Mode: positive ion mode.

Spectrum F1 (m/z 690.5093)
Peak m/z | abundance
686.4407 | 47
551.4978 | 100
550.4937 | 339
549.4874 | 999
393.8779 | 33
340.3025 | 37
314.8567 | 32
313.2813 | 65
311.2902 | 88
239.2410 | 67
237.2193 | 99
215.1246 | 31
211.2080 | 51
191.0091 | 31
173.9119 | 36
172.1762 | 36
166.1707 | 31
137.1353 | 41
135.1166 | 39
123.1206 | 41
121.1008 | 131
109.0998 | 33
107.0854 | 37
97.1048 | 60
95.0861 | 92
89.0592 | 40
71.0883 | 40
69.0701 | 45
Small ions: 121.1008 C9H13+, 95.0861 C7H11+. It comes off at 556 s.

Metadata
Sample origin: Pseudomonas aeruginosa
Acquired on: maXis
Strain: PA14
Method: Bruker maXis LC-MS/MS
Study: MIMB Feature Based Molecular Networking for Metabolite Annotation Sample Data
